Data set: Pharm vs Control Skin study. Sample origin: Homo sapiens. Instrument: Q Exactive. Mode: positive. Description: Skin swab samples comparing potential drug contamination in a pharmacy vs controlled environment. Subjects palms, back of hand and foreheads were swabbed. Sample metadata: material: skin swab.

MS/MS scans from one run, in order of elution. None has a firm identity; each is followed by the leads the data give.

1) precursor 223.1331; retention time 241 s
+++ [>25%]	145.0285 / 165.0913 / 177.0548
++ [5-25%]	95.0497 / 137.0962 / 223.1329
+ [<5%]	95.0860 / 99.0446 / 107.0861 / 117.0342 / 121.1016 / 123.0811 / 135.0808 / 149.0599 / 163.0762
The ion is C13H19O3+. Much of the strong signal is not assigned to this ion.

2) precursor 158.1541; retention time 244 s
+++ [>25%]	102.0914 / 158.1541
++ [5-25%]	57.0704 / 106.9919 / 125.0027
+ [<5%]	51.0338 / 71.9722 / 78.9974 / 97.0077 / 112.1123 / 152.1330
Ion C9H20NO+, likely [M+H]+ of C9H19NO; structure open. Confidence 0.83.
Peak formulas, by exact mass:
- 57.0704 C4H9+
- 102.0914 C5H12NO+ loss of C4H8
- 112.1123 C7H14N+ loss of C2H6O
- 158.1541 precursor

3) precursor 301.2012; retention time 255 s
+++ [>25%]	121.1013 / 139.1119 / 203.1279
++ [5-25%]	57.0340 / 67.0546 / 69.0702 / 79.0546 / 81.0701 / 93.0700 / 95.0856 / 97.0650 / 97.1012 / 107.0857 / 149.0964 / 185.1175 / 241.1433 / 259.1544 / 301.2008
Tentative composition C16H29O5+. Confidence 0.85.
Peak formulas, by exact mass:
- 57.0340 C3H5O+
- 67.0546 C5H7+
- 69.0702 C5H9+
- 79.0546 C6H7+
- 81.0701 C6H9+
- 93.0700 C7H9+
- 95.0856 C7H11+
- 97.0650 C6H9O+
- 97.1012 C7H13+
- 107.0857 C8H11+
- 121.1013 C9H13+
- 139.1119 C9H15O+
- 149.0964 C10H13O+
- 185.1175 C10H17O3+
- 203.1279 C10H19O4+ loss of C6H10O
- 241.1433 C13H21O4+ loss of C3H8O
- 259.1544 C13H23O5+ loss of C3H6
- 301.2008 precursor
Ranked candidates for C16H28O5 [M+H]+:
- 1-O-(oxiran-2-ylmethyl) 10-O-propan-2-yl decanedioate, CC(C)OC(=O)CCCCCCCCC(=O)OCC1CO1, p=0.20
- CCCOC(=O)CCCCCCCCC(=O)OCC1CO1 (in silico), p=0.04
- other, p=0.76

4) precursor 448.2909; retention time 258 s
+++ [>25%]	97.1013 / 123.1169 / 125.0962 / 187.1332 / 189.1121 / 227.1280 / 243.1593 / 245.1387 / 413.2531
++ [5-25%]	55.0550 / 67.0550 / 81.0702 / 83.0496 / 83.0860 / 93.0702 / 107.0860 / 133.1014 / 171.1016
Tentative composition C22H42NO8+.
Peak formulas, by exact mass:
- 55.0550 C4H7+
- 67.0550 C5H7+
- 81.0702 C6H9+
- 83.0496 C5H7O+
- 83.0860 C6H11+
- 93.0702 C7H9+
- 97.1013 C7H13+
- 107.0860 C8H11+
- 123.1169 C9H15+
- 125.0962 C8H13O+
- 133.1014 C10H13+
- 171.1016 C9H15O3+
- 187.1332 C10H19O3+
- 189.1121 C9H17O4+
- 227.1280 C12H19O4+
- 243.1593 C13H23O4+
- 245.1387 C12H21O5+
- 413.2531 C22H37O7+ loss of H2O + NH3

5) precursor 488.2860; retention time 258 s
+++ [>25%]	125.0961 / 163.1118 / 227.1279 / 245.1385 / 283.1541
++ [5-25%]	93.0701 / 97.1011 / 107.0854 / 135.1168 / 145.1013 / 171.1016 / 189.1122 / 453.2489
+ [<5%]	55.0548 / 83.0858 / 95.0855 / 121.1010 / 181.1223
Tentative composition C24H42NO9+. This ion alone may not settle the call. Confidence 0.84.
Peak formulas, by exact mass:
- 55.0548 C4H7+
- 83.0858 C6H11+
- 93.0701 C7H9+
- 95.0855 C7H11+
- 97.1011 C7H13+
- 107.0854 C8H11+
- 121.1010 C9H13+
- 125.0961 C8H13O+
- 135.1168 C10H15+
- 145.1013 C11H13+
- 163.1118 C11H15O+
- 171.1016 C9H15O3+
- 181.1223 C11H17O2+
- 189.1122 C9H17O4+
- 227.1279 C12H19O4+
- 245.1385 C12H21O5+
- 283.1541 C15H23O5+
- 453.2489 C24H37O8+ loss of H2O + NH3

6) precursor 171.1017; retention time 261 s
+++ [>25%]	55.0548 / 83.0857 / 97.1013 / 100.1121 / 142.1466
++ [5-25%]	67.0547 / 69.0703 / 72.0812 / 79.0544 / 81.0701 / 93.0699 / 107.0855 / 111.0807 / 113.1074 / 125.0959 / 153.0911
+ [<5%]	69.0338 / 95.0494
Ion C9H15O3+, likely [M+H]+ of C9H14O3; structure open. Confidence 0.78.
Peak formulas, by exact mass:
- 55.0548 C4H7+
- 67.0547 C5H7+
- 69.0338 C4H5O+
- 69.0703 C5H9+
- 79.0544 C6H7+ loss of C3H8O3
- 81.0701 C6H9+ loss of C3H6O3
- 83.0857 C6H11+ loss of C3H4O3
- 93.0699 C7H9+ loss of C2H6O3
- 95.0494 C6H7O+ loss of C3H8O2
- 97.1013 C7H13+ loss of C2H2O3
- 107.0855 C8H11+ loss of CH2O2 + H2O
- 111.0807 C7H11O+ loss of C2H4O2
- 125.0959 C8H13O+ loss of CH2O2
- 153.0911 C9H13O2+ loss of H2O

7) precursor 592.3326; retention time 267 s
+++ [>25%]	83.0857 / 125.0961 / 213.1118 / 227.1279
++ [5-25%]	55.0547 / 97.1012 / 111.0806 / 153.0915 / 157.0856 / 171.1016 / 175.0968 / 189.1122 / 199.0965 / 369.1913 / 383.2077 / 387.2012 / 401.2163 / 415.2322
Tentative composition C28H50NO12+.
Peak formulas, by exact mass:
- 55.0547 C4H7+
- 83.0857 C6H11+
- 97.1012 C7H13+
- 111.0806 C7H11O+
- 125.0961 C8H13O+
- 153.0915 C9H13O2+
- 157.0856 C8H13O3+
- 171.1016 C9H15O3+
- 175.0968 C8H15O4+
- 189.1122 C9H17O4+
- 199.0965 C10H15O4+
- 213.1118 C11H17O4+
- 227.1279 C12H19O4+
- 369.1913 C19H29O7+
- 383.2077 C20H31O7+
- 387.2012 C19H31O8+
- 401.2163 C20H33O8+
- 415.2322 C21H35O8+

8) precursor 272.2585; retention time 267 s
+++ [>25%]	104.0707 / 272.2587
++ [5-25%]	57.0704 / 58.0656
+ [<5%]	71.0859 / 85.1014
[M+H]+ of C16H33NO2; probably 2-(Dodecyldimethylammonio)acetate, CCCCCCCCCCCC[N+](C)(C)CC(=O)[O-] or a near isomer. Class: Carboxylic acids and derivatives. Confidence 0.82.
Peak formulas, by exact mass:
- 57.0704 C4H9+
- 58.0656 C3H8N+
- 71.0859 C5H11+
- 85.1014 C6H13+
- 104.0707 C4H10NO2+
- 272.2587 precursor
Ranked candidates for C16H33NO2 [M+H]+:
- 2-(Dodecyldimethylammonio)acetate, CCCCCCCCCCCC[N+](C)(C)CC(=O)[O-], p=0.82
- other, p=0.18

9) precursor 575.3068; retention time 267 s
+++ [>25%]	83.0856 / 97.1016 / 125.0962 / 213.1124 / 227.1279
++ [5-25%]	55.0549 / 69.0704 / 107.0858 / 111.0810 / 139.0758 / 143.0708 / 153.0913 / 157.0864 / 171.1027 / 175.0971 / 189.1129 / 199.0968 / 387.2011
Tentative composition C28H47O12+.
Peak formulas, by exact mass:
- 55.0549 C4H7+
- 69.0704 C5H9+
- 83.0856 C6H11+
- 97.1016 C7H13+
- 107.0858 C8H11+
- 111.0810 C7H11O+
- 125.0962 C8H13O+
- 139.0758 C8H11O2+
- 143.0708 C7H11O3+
- 153.0913 C9H13O2+
- 157.0864 C8H13O3+
- 171.1027 C9H15O3+
- 175.0971 C8H15O4+
- 189.1129 C9H17O4+
- 199.0968 C10H15O4+
- 213.1124 C11H17O4+
- 227.1279 C12H19O4+
- 387.2011 C19H31O8+

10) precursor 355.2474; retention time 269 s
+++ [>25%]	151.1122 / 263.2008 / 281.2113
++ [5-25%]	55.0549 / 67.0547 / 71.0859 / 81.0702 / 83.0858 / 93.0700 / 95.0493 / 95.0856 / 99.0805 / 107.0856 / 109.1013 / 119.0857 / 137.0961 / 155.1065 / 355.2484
Ion C20H35O5+, likely [M+H]+ of C20H34O5; structure open. Confidence 0.77.
Peak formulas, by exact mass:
- 55.0549 C4H7+
- 67.0547 C5H7+
- 71.0859 C5H11+
- 81.0702 C6H9+
- 83.0858 C6H11+
- 93.0700 C7H9+
- 95.0493 C6H7O+
- 95.0856 C7H11+
- 99.0805 C6H11O+
- 107.0856 C8H11+
- 109.1013 C8H13+
- 119.0857 C9H11+
- 137.0961 C9H13O+
- 151.1122 C10H15O+
- 155.1065 C9H15O2+
- 263.2008 C17H27O2+ loss of C3H8O3
- 281.2113 C17H29O3+ loss of C3H6O2
- 355.2484 precursor

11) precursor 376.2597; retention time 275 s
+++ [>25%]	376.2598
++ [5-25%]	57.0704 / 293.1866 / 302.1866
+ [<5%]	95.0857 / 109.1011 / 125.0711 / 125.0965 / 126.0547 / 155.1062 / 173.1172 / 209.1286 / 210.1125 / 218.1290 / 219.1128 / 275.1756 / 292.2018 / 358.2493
[M+H]+ of C21H33N3O3, probably CC(C)(C)C(=O)Nc1cc(NC(=O)C(C)(C)C)cc(NC(=O)C(C)(C)C)c1. Class: Benzene and substituted derivatives. Confidence 0.74.
Peak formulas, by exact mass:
- 57.0704 C4H9+ from *C(C)(C)C
- 95.0857 C7H11+
- 109.1011 C8H13+
- 125.0711 C6H9N2O+
- 125.0965 C8H13O+
- 126.0547 C6H8NO2+
- 155.1062 C9H15O2+
- 173.1172 C9H17O3+
- 209.1286 C11H17N2O2+
- 210.1125 C11H16NO3+
- 218.1290 C12H16N3O+
- 219.1128 C12H15N2O2+
- 275.1756 C16H23N2O2+ from *c1cc(NC(=O)C(C)(C)C)cc(NC(=O)C(C)(C)C)c1
- 292.2018 C16H26N3O2+ from *Nc1cc(NC(=O)C(C)(C)C)cc(NC(=O)C(C)(C)C)c1
- 293.1866 C16H25N2O3+ loss of C5H9N
- 302.1866 C17H24N3O2+ loss of C4H10O
- 358.2493 C21H32N3O2+ loss of H2O
- 376.2598 precursor
Ranked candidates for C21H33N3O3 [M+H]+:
- CC(C)(C)C(=O)Nc1cc(NC(=O)C(C)(C)C)cc(NC(=O)C(C)(C)C)c1, p=0.74
- other, p=0.26

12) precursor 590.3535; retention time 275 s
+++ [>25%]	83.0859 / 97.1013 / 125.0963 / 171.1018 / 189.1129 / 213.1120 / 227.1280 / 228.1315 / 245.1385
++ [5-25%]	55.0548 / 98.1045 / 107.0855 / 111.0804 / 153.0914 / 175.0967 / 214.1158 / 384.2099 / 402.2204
Low-mass fragments fit 171.1018 C9H15O3+, 153.0914 C9H13O2+, 125.0963 C8H13O+, 111.0804 C7H11O+, 107.0855 C8H11+, 97.1013 C7H13+, 83.0859 C6H11+.

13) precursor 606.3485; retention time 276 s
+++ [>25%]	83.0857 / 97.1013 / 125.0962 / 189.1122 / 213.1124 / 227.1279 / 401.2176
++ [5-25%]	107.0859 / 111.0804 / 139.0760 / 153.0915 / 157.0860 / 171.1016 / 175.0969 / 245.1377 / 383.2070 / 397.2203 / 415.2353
Tentative composition C29H52NO12+.
Peak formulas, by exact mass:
- 83.0857 C6H11+
- 97.1013 C7H13+
- 107.0859 C8H11+
- 111.0804 C7H11O+
- 125.0962 C8H13O+
- 139.0760 C8H11O2+
- 153.0915 C9H13O2+
- 157.0860 C8H13O3+
- 171.1016 C9H15O3+
- 175.0969 C8H15O4+
- 189.1122 C9H17O4+
- 213.1124 C11H17O4+
- 227.1279 C12H19O4+
- 245.1377 C12H21O5+
- 383.2070 C20H31O7+
- 401.2176 C20H33O8+

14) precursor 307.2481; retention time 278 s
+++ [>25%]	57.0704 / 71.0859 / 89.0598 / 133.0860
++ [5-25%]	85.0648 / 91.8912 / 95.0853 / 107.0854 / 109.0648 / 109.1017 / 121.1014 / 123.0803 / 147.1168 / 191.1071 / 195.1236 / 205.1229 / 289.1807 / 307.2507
Tentatively CCCCCCCCOCCOCCOCCOCCO or a related isomer (C16H34O5, [M+H]+). Confidence 0.50.
Peak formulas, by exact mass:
- 57.0704 C4H9+
- 71.0859 C5H11+
- 85.0648 C5H9O+
- 89.0598 C4H9O2+
- 95.0853 C7H11+
- 107.0854 C8H11+
- 109.0648 C7H9O+
- 109.1017 C8H13+
- 121.1014 C9H13+
- 123.0803 C8H11O+
- 133.0860 C6H13O3+
- 147.1168 C11H15+
- 195.1236 C8H19O5+
- 307.2507 precursor
Ranked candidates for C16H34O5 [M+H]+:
- CCCCCCCCOCCOCCOCCOCCO, p=0.43
- 2-[2-[2-[2-(3-methylheptoxy)ethoxy]ethoxy]ethoxy]ethanol, CCCCC(C)CCOCCOCCOCCOCCO, p=0.03
- 2-[2-[2-[2-(2-methylheptoxy)ethoxy]ethoxy]ethoxy]ethanol, CCCCCC(C)COCCOCCOCCOCCO, p=0.03
- other, p=0.51

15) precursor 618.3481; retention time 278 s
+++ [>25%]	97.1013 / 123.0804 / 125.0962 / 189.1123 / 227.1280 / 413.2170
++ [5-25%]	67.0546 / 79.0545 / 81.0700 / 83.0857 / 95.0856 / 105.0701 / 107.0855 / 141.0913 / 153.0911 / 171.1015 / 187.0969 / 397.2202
Tentative composition C30H52NO12+. This ion alone may not settle the call. Confidence 0.68.
Peak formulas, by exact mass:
- 67.0546 C5H7+
- 79.0545 C6H7+
- 81.0700 C6H9+
- 83.0857 C6H11+
- 95.0856 C7H11+
- 97.1013 C7H13+
- 105.0701 C8H9+
- 107.0855 C8H11+
- 123.0804 C8H11O+
- 125.0962 C8H13O+
- 141.0913 C8H13O2+
- 153.0911 C9H13O2+
- 171.1015 C9H15O3+
- 187.0969 C9H15O4+
- 189.1123 C9H17O4+
- 227.1280 C12H19O4+
- 413.2170 C21H33O8+

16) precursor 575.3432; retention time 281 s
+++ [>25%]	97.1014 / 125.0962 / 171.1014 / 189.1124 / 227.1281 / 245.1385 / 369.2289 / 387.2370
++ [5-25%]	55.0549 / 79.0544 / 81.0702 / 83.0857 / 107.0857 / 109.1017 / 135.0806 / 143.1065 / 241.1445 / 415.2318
Tentative composition C29H51O11+.
Peak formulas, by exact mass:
- 55.0549 C4H7+
- 79.0544 C6H7+
- 81.0702 C6H9+
- 83.0857 C6H11+
- 97.1014 C7H13+
- 107.0857 C8H11+
- 109.1017 C8H13+
- 125.0962 C8H13O+
- 135.0806 C9H11O+
- 143.1065 C8H15O2+
- 171.1014 C9H15O3+
- 189.1124 C9H17O4+
- 227.1281 C12H19O4+
- 241.1445 C13H21O4+
- 245.1385 C12H21O5+
- 387.2370 C20H35O7+
- 415.2318 C21H35O8+

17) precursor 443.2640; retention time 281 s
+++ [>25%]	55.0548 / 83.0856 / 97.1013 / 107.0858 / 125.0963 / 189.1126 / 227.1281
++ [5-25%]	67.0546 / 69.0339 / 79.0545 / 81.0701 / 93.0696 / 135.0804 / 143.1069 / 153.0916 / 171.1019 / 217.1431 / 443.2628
Tentative composition C23H39O8+. Confidence 0.78.
Peak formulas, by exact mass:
- 55.0548 C4H7+
- 67.0546 C5H7+
- 69.0339 C4H5O+
- 79.0545 C6H7+
- 81.0701 C6H9+
- 83.0856 C6H11+
- 93.0696 C7H9+
- 97.1013 C7H13+
- 107.0858 C8H11+
- 125.0963 C8H13O+
- 135.0804 C9H11O+
- 143.1069 C8H15O2+
- 153.0916 C9H13O2+
- 171.1019 C9H15O3+
- 189.1126 C9H17O4+
- 217.1431 C11H21O4+
- 227.1281 C12H19O4+
- 443.2628 precursor

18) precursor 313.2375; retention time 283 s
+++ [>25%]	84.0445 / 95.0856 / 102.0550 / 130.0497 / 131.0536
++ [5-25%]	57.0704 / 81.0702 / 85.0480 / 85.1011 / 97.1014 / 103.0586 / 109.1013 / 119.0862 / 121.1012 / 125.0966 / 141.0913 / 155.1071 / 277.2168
Tentative composition C18H33O4+. This ion alone may not settle the call. Much of the strong signal is not assigned to this ion.

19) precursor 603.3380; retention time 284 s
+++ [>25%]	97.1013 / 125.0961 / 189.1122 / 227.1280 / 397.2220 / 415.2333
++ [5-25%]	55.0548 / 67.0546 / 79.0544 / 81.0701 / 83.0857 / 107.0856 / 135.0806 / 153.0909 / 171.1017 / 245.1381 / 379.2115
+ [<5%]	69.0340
Tentative composition C30H51O12+.
Peak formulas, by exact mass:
- 55.0548 C4H7+
- 67.0546 C5H7+
- 79.0544 C6H7+
- 81.0701 C6H9+
- 83.0857 C6H11+
- 97.1013 C7H13+
- 107.0856 C8H11+
- 125.0961 C8H13O+
- 135.0806 C9H11O+
- 153.0909 C9H13O2+
- 171.1017 C9H15O3+
- 189.1122 C9H17O4+
- 227.1280 C12H19O4+
- 245.1381 C12H21O5+
- 379.2115 C21H31O6+
- 397.2220 C21H33O7+
- 415.2333 C21H35O8+

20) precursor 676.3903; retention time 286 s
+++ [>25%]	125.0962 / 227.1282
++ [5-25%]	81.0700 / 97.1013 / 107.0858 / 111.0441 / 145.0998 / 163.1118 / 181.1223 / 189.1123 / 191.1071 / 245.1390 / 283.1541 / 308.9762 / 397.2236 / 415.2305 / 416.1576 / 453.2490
Tentative composition C33H58NO13+. Confidence 0.51.
Peak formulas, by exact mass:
- 81.0700 C6H9+
- 97.1013 C7H13+
- 107.0858 C8H11+
- 111.0441 C6H7O2+
- 125.0962 C8H13O+
- 163.1118 C11H15O+
- 181.1223 C11H17O2+
- 189.1123 C9H17O4+
- 191.1071 C12H15O2+
- 227.1282 C12H19O4+
- 245.1390 C12H21O5+
- 283.1541 C15H23O5+
- 397.2236 C21H33O7+
- 453.2490 C24H37O8+

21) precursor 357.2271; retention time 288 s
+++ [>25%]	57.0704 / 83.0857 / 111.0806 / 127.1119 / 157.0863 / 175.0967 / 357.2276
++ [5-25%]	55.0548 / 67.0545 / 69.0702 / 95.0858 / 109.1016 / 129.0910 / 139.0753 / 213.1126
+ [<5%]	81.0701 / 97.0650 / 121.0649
Tentative composition C19H33O6+. Confidence 0.69.
Peak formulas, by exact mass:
- 55.0548 C4H7+
- 57.0704 C4H9+
- 67.0545 C5H7+
- 69.0702 C5H9+
- 83.0857 C6H11+
- 95.0858 C7H11+
- 109.1016 C8H13+
- 111.0806 C7H11O+
- 121.0649 C8H9O+
- 127.1119 C8H15O+
- 129.0910 C7H13O2+
- 139.0753 C8H11O2+
- 157.0863 C8H13O3+
- 175.0967 C8H15O4+
- 213.1126 C11H17O4+
- 357.2276 precursor

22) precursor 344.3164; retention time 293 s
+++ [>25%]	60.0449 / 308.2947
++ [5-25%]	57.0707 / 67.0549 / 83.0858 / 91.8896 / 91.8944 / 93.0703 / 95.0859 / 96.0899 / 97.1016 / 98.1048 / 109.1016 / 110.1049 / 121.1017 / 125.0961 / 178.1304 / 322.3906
Tentatively the lipid Cer 20:0;O2 (C20H41NO3, [M+H]+). Confidence 0.55.
Peak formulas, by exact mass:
- 57.0707 C4H9+
- 60.0449 C2H6NO+
- 67.0549 C5H7+
- 83.0858 C6H11+
- 93.0703 C7H9+
- 95.0859 C7H11+
- 97.1016 C7H13+
- 109.1016 C8H13+
- 121.1017 C9H13+
- 125.0961 C8H13O+
- 308.2947 C20H38NO+ loss of 2 H2O

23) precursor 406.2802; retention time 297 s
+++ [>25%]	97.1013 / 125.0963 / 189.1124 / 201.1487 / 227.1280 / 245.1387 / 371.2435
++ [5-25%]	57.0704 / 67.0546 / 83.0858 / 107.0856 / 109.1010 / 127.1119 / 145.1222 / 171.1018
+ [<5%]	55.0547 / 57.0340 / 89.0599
Tentative composition C20H40NO7+.
Peak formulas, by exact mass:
- 55.0547 C4H7+
- 57.0704 C4H9+
- 67.0546 C5H7+
- 83.0858 C6H11+
- 89.0599 C4H9O2+
- 97.1013 C7H13+
- 107.0856 C8H11+
- 109.1010 C8H13+
- 125.0963 C8H13O+
- 127.1119 C8H15O+
- 145.1222 C8H17O2+
- 171.1018 C9H15O3+
- 189.1124 C9H17O4+
- 201.1487 C11H21O3+
- 245.1387 C12H21O5+
- 371.2435 C20H35O6+ loss of H2O + NH3

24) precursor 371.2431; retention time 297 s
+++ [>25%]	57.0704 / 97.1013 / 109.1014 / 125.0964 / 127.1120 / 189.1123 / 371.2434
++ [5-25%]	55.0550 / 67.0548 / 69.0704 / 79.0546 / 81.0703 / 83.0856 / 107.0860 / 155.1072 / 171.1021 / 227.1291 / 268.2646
Tentative composition C20H35O6+. Confidence 0.88.
Peak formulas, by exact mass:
- 55.0550 C4H7+
- 57.0704 C4H9+
- 67.0548 C5H7+
- 69.0704 C5H9+
- 79.0546 C6H7+
- 81.0703 C6H9+
- 83.0856 C6H11+
- 97.1013 C7H13+
- 107.0860 C8H11+
- 109.1014 C8H13+
- 125.0964 C8H13O+
- 127.1120 C8H15O+
- 155.1072 C9H15O2+
- 171.1021 C9H15O3+
- 189.1123 C9H17O4+
- 371.2434 precursor

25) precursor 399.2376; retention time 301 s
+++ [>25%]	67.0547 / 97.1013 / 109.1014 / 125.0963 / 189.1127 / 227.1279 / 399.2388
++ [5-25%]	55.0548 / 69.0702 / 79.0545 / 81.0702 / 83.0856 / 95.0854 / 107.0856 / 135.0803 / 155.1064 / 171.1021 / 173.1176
Ion C21H35O7+, likely [M+H]+ of C21H34O7; structure open. Confidence 0.72.
Peak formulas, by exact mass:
- 55.0548 C4H7+
- 67.0547 C5H7+
- 69.0702 C5H9+
- 79.0545 C6H7+
- 81.0702 C6H9+
- 83.0856 C6H11+
- 95.0854 C7H11+
- 97.1013 C7H13+
- 107.0856 C8H11+
- 109.1014 C8H13+
- 125.0963 C8H13O+
- 135.0803 C9H11O+
- 155.1064 C9H15O2+
- 171.1021 C9H15O3+
- 173.1176 C9H17O3+
- 189.1127 C9H17O4+
- 227.1279 C12H19O4+
- 399.2388 precursor
